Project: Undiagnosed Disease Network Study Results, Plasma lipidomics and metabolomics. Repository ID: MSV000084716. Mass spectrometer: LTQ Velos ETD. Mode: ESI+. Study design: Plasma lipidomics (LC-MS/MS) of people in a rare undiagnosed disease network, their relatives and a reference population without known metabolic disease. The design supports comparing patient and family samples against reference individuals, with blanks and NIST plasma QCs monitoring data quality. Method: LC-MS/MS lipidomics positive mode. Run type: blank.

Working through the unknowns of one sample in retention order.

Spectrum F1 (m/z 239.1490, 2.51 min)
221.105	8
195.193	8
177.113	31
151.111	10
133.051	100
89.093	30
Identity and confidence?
Ion formula C10H23O6+; adduct and structure open. A better scan would help confirm this. Much of the strong signal is not assigned to this ion.

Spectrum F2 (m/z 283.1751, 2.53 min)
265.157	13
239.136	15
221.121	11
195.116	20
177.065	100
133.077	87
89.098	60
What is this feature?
Ion formula C12H27O7+; adduct and structure open. A better scan would help confirm this. Much of the strong signal is not assigned to this ion.

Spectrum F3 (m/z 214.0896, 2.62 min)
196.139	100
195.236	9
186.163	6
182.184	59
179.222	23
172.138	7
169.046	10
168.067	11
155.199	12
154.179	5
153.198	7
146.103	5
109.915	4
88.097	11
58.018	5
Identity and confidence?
Ion formula C10H16NO2S+; adduct and structure open. A better scan would help confirm this. Much of the strong signal is not assigned to this ion.

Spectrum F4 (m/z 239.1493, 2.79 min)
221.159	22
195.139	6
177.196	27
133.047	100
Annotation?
Ion formula C10H23O6+; adduct and structure open. A better scan would help confirm this. Much of the strong signal is not assigned to this ion.

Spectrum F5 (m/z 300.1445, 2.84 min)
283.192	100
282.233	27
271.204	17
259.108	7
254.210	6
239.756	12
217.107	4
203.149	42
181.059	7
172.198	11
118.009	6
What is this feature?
Tentative composition C14H23ClN3O2+. A better scan would help confirm this.

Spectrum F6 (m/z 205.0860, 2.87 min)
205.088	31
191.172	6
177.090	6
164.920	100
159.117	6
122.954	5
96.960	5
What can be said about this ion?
Likely inorganic or metal-containing ion.

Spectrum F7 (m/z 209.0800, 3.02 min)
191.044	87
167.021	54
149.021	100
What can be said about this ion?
Tentative composition C11H13O4+. Much of the strong signal is not assigned to this ion.

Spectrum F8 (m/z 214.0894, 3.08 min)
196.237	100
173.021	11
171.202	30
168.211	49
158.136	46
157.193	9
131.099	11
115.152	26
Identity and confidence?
Tentative composition C10H16NO2S+. A better scan would help confirm this. Much of the strong signal is not assigned to this ion.

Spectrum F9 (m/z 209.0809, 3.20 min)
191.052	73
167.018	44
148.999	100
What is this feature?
Tentative composition C11H13O4+. A better scan would help confirm this. Much of the strong signal is not assigned to this ion.

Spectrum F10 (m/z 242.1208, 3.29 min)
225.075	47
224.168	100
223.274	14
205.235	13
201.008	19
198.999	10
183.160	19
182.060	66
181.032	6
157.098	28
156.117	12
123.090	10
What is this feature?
Tentative composition C12H20NO2S+. A better scan would help confirm this. Much of the strong signal is not assigned to this ion.

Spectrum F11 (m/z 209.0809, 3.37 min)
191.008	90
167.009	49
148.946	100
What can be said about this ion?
Tentative composition C11H13O4+. A better scan would help confirm this. Much of the strong signal is not assigned to this ion.

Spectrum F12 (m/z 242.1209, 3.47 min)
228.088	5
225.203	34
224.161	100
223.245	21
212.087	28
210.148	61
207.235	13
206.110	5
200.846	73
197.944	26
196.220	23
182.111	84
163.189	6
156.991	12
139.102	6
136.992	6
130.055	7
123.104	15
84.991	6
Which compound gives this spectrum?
Tentative composition C12H20NO2S+. A better scan would help confirm this. Much of the strong signal is not assigned to this ion.

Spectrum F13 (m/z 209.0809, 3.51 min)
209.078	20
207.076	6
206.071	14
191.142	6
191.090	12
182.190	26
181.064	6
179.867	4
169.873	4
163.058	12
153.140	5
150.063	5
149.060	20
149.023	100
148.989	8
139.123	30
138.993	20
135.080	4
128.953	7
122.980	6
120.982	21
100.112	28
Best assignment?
Tentative composition C11H13O4+.

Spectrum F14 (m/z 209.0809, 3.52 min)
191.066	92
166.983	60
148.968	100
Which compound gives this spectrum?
Tentative composition C11H13O4+. Much of the strong signal is not assigned to this ion.

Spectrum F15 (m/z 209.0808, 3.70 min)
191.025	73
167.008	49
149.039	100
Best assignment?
Probably not a sample metabolite as such: calcium adduct ion, CaC5H17N2O4+.
